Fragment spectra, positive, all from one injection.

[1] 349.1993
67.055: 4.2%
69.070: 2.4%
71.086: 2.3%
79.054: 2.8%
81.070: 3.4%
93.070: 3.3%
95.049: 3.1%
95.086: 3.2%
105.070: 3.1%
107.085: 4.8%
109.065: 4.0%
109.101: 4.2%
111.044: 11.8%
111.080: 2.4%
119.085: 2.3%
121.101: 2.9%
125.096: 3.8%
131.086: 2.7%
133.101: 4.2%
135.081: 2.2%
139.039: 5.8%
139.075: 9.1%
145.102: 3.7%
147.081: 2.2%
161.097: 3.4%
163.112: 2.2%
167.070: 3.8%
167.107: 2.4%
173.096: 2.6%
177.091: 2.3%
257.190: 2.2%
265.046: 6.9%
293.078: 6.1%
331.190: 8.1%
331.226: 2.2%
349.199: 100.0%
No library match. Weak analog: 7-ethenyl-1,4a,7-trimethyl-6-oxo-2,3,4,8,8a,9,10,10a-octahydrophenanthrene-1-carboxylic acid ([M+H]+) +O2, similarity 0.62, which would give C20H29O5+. Formula: undetermined. By mass alone: 167.107 C10H15O2+, 163.112 C11H15O+, 145.102 C11H13+, 139.039 C7H7O3+, 135.081 C9H11O+, 133.101 C10H13+, 131.086 C10H11+, 125.096 C8H13O+, 121.101 C9H13+, 119.085 C9H11+, 111.080 C7H11O+, 111.044 C6H7O2+, 109.101 C8H13+, 109.065 C7H9O+, 107.085 C8H11+, 105.070 C8H9+, 95.086 C7H11+, 95.049 C6H7O+, 93.070 C7H9+, 81.070 C6H9+, 79.054 C6H7+, 71.086 C5H11+, 69.070 C5H9+, 67.055 C5H7+. Elutes at 5.0 min.

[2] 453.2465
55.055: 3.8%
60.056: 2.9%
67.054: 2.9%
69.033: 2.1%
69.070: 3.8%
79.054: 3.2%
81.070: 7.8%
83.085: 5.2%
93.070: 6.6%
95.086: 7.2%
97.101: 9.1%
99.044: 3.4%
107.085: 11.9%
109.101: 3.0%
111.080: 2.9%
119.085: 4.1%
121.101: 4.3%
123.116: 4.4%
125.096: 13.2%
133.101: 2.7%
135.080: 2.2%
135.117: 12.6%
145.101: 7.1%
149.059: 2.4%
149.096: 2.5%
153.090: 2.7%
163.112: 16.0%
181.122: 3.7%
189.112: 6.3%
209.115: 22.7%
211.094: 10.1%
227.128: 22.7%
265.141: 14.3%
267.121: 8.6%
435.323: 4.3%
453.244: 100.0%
The ion at 227.128 would be the monomer if this is a proton-bound dimer. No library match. Ranked ion formulas (unconfirmed): C22H38NaO8+, score 0.13. By mass alone: 163.112 C11H15O+, 149.096 C10H13O+, 145.101 C11H13+, 135.117 C10H15+, 133.101 C10H13+, 125.096 C8H13O+, 123.116 C9H15+, 121.101 C9H13+, 109.101 C8H13+, 107.085 C8H11+, 99.044 C5H7O2+, 97.101 C7H13+, 95.086 C7H11+, 93.070 C7H9+, 83.085 C6H11+, 81.070 C6H9+, 79.054 C6H7+, 69.070 C5H9+, 69.033 C4H5O+, 67.054 C5H7+, 55.055 C4H7+. Elutes at 5.0 min.

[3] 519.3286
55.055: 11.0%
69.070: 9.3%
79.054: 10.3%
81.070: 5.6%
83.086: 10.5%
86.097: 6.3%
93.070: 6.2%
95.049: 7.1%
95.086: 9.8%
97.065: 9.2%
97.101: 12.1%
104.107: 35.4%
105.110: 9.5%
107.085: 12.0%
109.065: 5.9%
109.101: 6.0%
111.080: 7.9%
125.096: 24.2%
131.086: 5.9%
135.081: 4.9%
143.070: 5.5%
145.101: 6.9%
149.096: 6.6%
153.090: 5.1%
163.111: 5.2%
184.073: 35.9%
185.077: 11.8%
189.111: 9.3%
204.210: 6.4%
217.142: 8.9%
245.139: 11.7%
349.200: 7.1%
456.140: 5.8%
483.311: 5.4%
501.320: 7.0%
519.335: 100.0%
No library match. Formula: undetermined. By mass alone: 149.096 C10H13O+, 145.101 C11H13+, 143.070 C7H11O3+, 135.081 C9H11O+, 131.086 C10H11+, 125.096 C8H13O+, 111.080 C7H11O+, 109.101 C8H13+, 109.065 C7H9O+, 107.085 C8H11+, 104.107 C5H14NO+, 97.101 C7H13+, 97.065 C6H9O+, 95.086 C7H11+, 95.049 C6H7O+, 93.070 C7H9+, 86.097 C5H12N+, 83.086 C6H11+, 81.070 C6H9+, 79.054 C6H7+, 69.070 C5H9+, 55.055 C4H7+. Possible markers: 104.107 (choline). Elutes at 5.0 min.

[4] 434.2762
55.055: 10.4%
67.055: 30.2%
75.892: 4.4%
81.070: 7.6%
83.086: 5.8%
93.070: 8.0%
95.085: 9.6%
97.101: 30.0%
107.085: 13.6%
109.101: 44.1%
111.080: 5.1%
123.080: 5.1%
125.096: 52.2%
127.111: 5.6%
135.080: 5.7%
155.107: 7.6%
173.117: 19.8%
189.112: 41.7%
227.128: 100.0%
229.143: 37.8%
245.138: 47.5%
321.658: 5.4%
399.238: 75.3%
Likely formula C21H36O8 ([M+NH4]+, ion C21H40NO8+). Elutes at 5.0 min.
Peak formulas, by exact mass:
55.055 = C4H7+
67.055 = C5H7+
81.070 = C6H9+
83.086 = C6H11+
93.070 = C7H9+
95.085 = C7H11+
97.101 = C7H13+
107.085 = C8H11+
109.101 = C8H13+
111.080 = C7H11O+
123.080 = C8H11O+
125.096 = C8H13O+
127.111 = C8H15O+
135.080 = C9H11O+
155.107 = C9H15O2+
173.117 = C9H17O3+
189.112 = C9H17O4+
227.128 = C12H19O4+
229.143 = C12H21O4+
245.138 = C12H21O5+
399.238 = C21H35O7+ (H2O + NH3 lost)

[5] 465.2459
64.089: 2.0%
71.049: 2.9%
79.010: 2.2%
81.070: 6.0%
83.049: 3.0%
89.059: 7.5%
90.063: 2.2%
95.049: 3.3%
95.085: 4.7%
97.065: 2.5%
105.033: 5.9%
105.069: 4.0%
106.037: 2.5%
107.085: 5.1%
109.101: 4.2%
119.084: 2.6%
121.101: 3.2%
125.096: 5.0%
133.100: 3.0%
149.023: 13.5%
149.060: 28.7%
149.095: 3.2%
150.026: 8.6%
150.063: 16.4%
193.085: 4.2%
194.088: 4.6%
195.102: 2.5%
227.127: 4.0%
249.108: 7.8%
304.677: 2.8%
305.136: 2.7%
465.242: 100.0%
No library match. Formula: undetermined. By mass alone: 125.096 C8H13O+, 121.101 C9H13+, 109.101 C8H13+, 107.085 C8H11+, 105.069 C8H9+, 97.065 C6H9O+, 95.085 C7H11+, 95.049 C6H7O+, 89.059 C4H9O2+, 83.049 C5H7O+, 81.070 C6H9+, 71.049 C4H7O+. Possible markers: 89.059 (polyethylene glycol unit). Elutes at 4.9 min.

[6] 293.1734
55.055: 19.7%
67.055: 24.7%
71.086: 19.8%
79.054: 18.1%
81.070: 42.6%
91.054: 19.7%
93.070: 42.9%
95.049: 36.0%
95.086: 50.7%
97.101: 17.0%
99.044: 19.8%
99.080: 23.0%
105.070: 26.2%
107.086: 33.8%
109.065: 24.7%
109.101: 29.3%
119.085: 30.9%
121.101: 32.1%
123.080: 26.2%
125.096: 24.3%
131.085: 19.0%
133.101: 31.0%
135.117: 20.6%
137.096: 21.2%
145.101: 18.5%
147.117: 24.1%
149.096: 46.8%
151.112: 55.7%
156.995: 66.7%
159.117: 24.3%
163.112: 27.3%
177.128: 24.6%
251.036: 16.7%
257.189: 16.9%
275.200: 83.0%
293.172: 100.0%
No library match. Formula: undetermined. By mass alone: 163.112 C11H15O+, 159.117 C12H15+, 151.112 C10H15O+, 149.096 C10H13O+, 147.117 C11H15+, 145.101 C11H13+, 137.096 C9H13O+, 135.117 C10H15+, 133.101 C10H13+, 131.085 C10H11+, 125.096 C8H13O+, 123.080 C8H11O+, 121.101 C9H13+, 119.085 C9H11+, 109.101 C8H13+, 109.065 C7H9O+, 107.086 C8H11+, 105.070 C8H9+, 99.080 C6H11O+, 99.044 C5H7O2+, 97.101 C7H13+, 95.086 C7H11+, 95.049 C6H7O+, 93.070 C7H9+, 91.054 C7H7+, 81.070 C6H9+, 79.054 C6H7+, 71.086 C5H11+, 67.055 C5H7+, 55.055 C4H7+. Possible markers: 91.054 (benzyl or tropylium). Elutes at 5.0 min.

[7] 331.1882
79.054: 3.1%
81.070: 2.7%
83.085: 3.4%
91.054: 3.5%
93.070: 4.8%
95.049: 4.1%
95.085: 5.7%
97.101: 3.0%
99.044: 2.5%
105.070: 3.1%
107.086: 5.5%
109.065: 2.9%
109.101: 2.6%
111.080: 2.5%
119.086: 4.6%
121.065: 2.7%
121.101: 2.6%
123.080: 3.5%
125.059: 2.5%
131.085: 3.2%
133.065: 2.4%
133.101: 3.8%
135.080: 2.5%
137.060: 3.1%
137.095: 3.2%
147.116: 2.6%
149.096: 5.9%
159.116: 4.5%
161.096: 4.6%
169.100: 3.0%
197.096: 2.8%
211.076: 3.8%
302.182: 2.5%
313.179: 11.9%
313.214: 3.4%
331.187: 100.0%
Ion formula C18H28NaO4+; adduct and structure open. This ion alone may not settle the call. Elutes at 5.0 min.
Peak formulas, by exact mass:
79.054 = C6H7+
81.070 = C6H9+
83.085 = C6H11+
91.054 = C7H7+
93.070 = C7H9+
95.049 = C6H7O+
95.085 = C7H11+
97.101 = C7H13+
99.044 = C5H7O2+
105.070 = C8H9+
107.086 = C8H11+
109.065 = C7H9O+
109.101 = C8H13+
111.080 = C7H11O+
119.086 = C9H11+
121.065 = C8H9O+
121.101 = C9H13+
123.080 = C8H11O+
125.059 = C7H9O2+
131.085 = C10H11+
133.065 = C9H9O+
133.101 = C10H13+
135.080 = C9H11O+
137.060 = C8H9O2+
137.095 = C9H13O+
147.116 = C11H15+
149.096 = C10H13O+
159.116 = C12H15+
161.096 = C11H13O+
331.187 = C18H28NaO4+ (precursor)

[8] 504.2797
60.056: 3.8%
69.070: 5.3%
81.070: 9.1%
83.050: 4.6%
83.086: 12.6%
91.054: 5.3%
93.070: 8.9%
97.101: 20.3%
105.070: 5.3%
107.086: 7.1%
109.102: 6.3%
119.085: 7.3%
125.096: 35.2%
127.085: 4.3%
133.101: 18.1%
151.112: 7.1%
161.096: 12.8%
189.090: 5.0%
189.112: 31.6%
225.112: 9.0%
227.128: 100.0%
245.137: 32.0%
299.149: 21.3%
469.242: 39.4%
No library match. Ranked ion formulas (unconfirmed): C24H42NO10+, score 0.85. The first would be C24H38O10 as [M+NH4]+. Assuming C24H42NO10+: fragment formulas: 469.242 C24H37O9+, 299.149 C15H23O6+, 245.137 C12H21O5+, 227.128 C12H19O4+, 225.112 C12H17O4+, 189.112 C9H17O4+, 189.090 C12H13O2+, 161.096 C11H13O+, 151.112 C10H15O+, 133.101 C10H13+, 125.096 C8H13O+, 119.085 C9H11+, 109.102 C8H13+, 107.086 C8H11+, 105.070 C8H9+, 97.101 C7H13+, 93.070 C7H9+, 91.054 C7H7+, 83.086 C6H11+, 83.050 C5H7O+, 81.070 C6H9+, 69.070 C5H9+. Neutral losses: H2O + NH3 to 469.242. Elutes at 4.9 min.

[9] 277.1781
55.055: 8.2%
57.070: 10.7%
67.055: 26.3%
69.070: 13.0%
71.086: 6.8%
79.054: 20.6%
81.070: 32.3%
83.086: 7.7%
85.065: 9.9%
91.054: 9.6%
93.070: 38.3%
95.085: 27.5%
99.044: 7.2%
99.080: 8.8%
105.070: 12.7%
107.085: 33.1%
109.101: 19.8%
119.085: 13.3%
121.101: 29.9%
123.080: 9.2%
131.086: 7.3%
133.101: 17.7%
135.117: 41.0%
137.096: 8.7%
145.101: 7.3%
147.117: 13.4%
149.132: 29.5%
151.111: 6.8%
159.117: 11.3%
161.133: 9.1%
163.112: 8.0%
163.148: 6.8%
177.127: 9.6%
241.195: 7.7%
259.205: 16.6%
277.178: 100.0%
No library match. Formula: undetermined. By mass alone: 163.148 C12H19+, 163.112 C11H15O+, 161.133 C12H17+, 159.117 C12H15+, 151.111 C10H15O+, 149.132 C11H17+, 147.117 C11H15+, 145.101 C11H13+, 137.096 C9H13O+, 135.117 C10H15+, 133.101 C10H13+, 131.086 C10H11+, 123.080 C8H11O+, 121.101 C9H13+, 119.085 C9H11+, 109.101 C8H13+, 107.085 C8H11+, 105.070 C8H9+, 99.080 C6H11O+, 99.044 C5H7O2+, 95.085 C7H11+, 93.070 C7H9+, 91.054 C7H7+, 85.065 C5H9O+, 83.086 C6H11+, 81.070 C6H9+, 79.054 C6H7+, 71.086 C5H11+, 69.070 C5H9+, 67.055 C5H7+, 57.070 C4H9+, 55.055 C4H7+. Possible markers: 91.054 (benzyl or tropylium). Elutes at 4.9 min.

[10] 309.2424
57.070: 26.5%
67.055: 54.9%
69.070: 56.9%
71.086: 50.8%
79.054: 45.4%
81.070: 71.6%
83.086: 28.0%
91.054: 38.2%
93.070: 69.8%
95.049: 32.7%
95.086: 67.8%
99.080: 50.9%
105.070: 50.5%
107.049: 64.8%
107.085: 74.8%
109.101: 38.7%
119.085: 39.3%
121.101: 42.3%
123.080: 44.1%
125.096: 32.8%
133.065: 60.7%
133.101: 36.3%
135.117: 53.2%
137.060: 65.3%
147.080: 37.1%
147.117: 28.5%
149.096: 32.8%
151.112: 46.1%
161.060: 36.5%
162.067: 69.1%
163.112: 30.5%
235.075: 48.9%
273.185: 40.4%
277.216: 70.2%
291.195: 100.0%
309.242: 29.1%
Ion formula C19H33O3+; adduct and structure open. Elutes at 5.1 min.
Peak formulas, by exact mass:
57.070 = C4H9+
67.055 = C5H7+
69.070 = C5H9+
71.086 = C5H11+
79.054 = C6H7+
81.070 = C6H9+
83.086 = C6H11+
91.054 = C7H7+
93.070 = C7H9+
95.049 = C6H7O+
95.086 = C7H11+
99.080 = C6H11O+
105.070 = C8H9+
107.049 = C7H7O+
107.085 = C8H11+
109.101 = C8H13+
119.085 = C9H11+
121.101 = C9H13+
123.080 = C8H11O+
125.096 = C8H13O+
133.065 = C9H9O+
133.101 = C10H13+
135.117 = C10H15+
137.060 = C8H9O2+
147.080 = C10H11O+
147.117 = C11H15+
149.096 = C10H13O+
151.112 = C10H15O+
163.112 = C11H15O+
277.216 = C18H29O2+ (CH4O lost)
309.242 = C19H33O3+ (precursor)

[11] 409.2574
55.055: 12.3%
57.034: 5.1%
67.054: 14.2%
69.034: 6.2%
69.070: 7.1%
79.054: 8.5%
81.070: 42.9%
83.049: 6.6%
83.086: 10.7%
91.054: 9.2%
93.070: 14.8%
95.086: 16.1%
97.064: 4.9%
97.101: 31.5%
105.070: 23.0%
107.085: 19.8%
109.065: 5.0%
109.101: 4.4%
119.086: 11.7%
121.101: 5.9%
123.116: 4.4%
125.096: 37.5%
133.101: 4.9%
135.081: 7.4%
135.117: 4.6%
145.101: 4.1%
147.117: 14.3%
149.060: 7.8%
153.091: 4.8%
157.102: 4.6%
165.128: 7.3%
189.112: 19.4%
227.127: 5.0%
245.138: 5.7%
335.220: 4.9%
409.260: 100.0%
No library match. Ranked ion formulas (unconfirmed): C23H37O6+, score 0.63. Assuming C23H37O6+: main product ions: 245.138 C12H21O5+, 227.127 C12H19O4+, 189.112 C9H17O4+, 165.128 C11H17O+, 157.102 C12H13+, 153.091 C9H13O2+, 149.060 C9H9O2+, 147.117 C11H15+, 145.101 C11H13+, 135.117 C10H15+, 135.081 C9H11O+, 133.101 C10H13+, 125.096 C8H13O+, 123.116 C9H15+, 121.101 C9H13+, 119.086 C9H11+, 109.101 C8H13+, 109.065 C7H9O+, 107.085 C8H11+, 105.070 C8H9+, 97.101 C7H13+, 97.064 C6H9O+, 95.086 C7H11+, 93.070 C7H9+, 91.054 C7H7+, 83.086 C6H11+, 83.049 C5H7O+, 81.070 C6H9+, 79.054 C6H7+, 69.070 C5H9+, 69.034 C4H5O+, 67.054 C5H7+, 57.034 C3H5O+, 55.055 C4H7+. Elutes at 5.1 min.

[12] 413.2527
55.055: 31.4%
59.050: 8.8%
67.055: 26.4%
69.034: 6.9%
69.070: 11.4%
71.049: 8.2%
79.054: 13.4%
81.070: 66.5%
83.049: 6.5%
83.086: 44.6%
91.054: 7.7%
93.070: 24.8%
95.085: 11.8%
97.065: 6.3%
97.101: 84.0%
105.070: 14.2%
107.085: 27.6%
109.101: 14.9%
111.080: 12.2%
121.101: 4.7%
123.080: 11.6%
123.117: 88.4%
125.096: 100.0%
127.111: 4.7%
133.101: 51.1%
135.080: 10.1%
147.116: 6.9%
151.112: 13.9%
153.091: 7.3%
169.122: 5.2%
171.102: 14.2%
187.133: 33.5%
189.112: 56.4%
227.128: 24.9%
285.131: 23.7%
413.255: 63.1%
Best ion formula, uncertain: C22H37O7+. Elutes at 5.0 min.
Peak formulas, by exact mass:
55.055 = C4H7+
59.050 = C3H7O+
67.055 = C5H7+
69.034 = C4H5O+
69.070 = C5H9+
71.049 = C4H7O+
79.054 = C6H7+
81.070 = C6H9+
83.049 = C5H7O+
83.086 = C6H11+
91.054 = C7H7+
93.070 = C7H9+
95.085 = C7H11+
97.065 = C6H9O+
97.101 = C7H13+
105.070 = C8H9+
107.085 = C8H11+
109.101 = C8H13+
111.080 = C7H11O+
121.101 = C9H13+
123.080 = C8H11O+
123.117 = C9H15+
125.096 = C8H13O+
127.111 = C8H15O+
133.101 = C10H13+
135.080 = C9H11O+
147.116 = C11H15+
151.112 = C10H15O+
153.091 = C9H13O2+
169.122 = C10H17O2+
171.102 = C9H15O3+
187.133 = C10H19O3+
189.112 = C9H17O4+
227.128 = C12H19O4+
413.255 = C22H37O7+ (precursor)

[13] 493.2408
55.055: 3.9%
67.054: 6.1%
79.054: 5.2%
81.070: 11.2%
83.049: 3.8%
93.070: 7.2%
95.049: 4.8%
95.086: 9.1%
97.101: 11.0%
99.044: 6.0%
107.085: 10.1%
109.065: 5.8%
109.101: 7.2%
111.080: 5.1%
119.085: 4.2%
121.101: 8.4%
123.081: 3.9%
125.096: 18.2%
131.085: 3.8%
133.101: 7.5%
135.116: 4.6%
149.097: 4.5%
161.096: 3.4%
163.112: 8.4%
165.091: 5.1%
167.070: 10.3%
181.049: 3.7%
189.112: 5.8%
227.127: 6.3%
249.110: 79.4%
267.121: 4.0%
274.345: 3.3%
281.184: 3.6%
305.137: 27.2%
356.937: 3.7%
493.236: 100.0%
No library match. Ranked ion formulas (unconfirmed): C24H38NaO9+, score 0.33. By mass alone: 163.112 C11H15O+, 135.116 C10H15+, 133.101 C10H13+, 125.096 C8H13O+, 121.101 C9H13+, 119.085 C9H11+, 111.080 C7H11O+, 109.101 C8H13+, 109.065 C7H9O+, 107.085 C8H11+, 99.044 C5H7O2+, 97.101 C7H13+, 95.086 C7H11+, 95.049 C6H7O+, 93.070 C7H9+, 81.070 C6H9+, 79.054 C6H7+, 67.054 C5H7+. Elutes at 5.0 min.

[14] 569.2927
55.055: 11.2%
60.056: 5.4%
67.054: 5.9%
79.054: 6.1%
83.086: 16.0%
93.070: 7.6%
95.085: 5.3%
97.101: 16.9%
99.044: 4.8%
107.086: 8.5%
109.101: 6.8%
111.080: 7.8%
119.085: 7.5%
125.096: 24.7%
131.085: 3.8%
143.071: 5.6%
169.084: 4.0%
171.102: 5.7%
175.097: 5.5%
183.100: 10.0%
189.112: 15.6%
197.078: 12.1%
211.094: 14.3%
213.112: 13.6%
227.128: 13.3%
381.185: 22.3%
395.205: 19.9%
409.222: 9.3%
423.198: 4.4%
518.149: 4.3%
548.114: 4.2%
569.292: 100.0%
Best ion formula, uncertain: C27H46NaO11+. Elutes at 5.1 min.
Peak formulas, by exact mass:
55.055 = C4H7+
67.054 = C5H7+
79.054 = C6H7+
83.086 = C6H11+
93.070 = C7H9+
95.085 = C7H11+
97.101 = C7H13+
99.044 = C5H7O2+
107.086 = C8H11+
109.101 = C8H13+
111.080 = C7H11O+
119.085 = C9H11+
125.096 = C8H13O+
131.085 = C10H11+
143.071 = C7H11O3+
169.084 = C7H14NaO3+
171.102 = C9H15O3+
175.097 = C8H15O4+
183.100 = C8H16NaO3+
189.112 = C9H17O4+
197.078 = C8H14NaO4+
211.094 = C9H16NaO4+
213.112 = C11H17O4+
227.128 = C12H19O4+
395.205 = C19H32NaO7+
409.222 = C22H33O7+
423.198 = C20H32NaO8+
569.292 = C27H46NaO11+ (precursor)

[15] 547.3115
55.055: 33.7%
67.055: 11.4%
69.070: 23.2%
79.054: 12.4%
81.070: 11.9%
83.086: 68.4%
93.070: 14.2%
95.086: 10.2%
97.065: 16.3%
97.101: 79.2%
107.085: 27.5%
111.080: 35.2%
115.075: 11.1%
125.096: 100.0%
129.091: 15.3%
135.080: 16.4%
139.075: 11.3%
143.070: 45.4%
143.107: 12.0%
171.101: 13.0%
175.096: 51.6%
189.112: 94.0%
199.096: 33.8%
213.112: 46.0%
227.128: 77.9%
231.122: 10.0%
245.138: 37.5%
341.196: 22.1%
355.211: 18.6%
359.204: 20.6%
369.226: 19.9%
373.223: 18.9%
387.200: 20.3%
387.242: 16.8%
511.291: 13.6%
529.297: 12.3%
Best ion formula, uncertain: C27H47O11+. Elutes at 5.1 min.
Peak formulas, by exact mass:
55.055 = C4H7+
67.055 = C5H7+
69.070 = C5H9+
79.054 = C6H7+
81.070 = C6H9+
83.086 = C6H11+
93.070 = C7H9+
95.086 = C7H11+
97.065 = C6H9O+
97.101 = C7H13+
107.085 = C8H11+
111.080 = C7H11O+
115.075 = C6H11O2+
125.096 = C8H13O+
129.091 = C7H13O2+
135.080 = C9H11O+
139.075 = C8H11O2+
143.070 = C7H11O3+
143.107 = C8H15O2+
171.101 = C9H15O3+
175.096 = C8H15O4+
189.112 = C9H17O4+
199.096 = C10H15O4+
213.112 = C11H17O4+
227.128 = C12H19O4+
231.122 = C11H19O5+
245.138 = C12H21O5+
341.196 = C18H29O6+
355.211 = C19H31O6+
369.226 = C20H33O6+
373.223 = C19H33O7+
387.200 = C19H31O8+
511.291 = C27H43O9+ (2 H2O lost)

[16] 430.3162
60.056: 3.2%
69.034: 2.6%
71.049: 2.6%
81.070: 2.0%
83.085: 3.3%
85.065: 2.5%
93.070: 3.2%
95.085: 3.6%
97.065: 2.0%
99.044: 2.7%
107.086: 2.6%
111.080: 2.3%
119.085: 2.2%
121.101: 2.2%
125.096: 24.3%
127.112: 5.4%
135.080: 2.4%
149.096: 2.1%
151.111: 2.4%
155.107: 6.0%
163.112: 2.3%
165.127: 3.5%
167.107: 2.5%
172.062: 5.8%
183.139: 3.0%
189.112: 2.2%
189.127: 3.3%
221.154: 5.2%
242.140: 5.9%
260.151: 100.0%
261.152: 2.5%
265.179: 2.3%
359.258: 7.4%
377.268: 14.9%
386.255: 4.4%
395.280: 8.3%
Likely formula C23H40O6 ([M+NH4]+, ion C23H44NO6+). Elutes at 5.0 min.

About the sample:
Source given for the study: environmental samples
Acquired on: Q Exactive
Method: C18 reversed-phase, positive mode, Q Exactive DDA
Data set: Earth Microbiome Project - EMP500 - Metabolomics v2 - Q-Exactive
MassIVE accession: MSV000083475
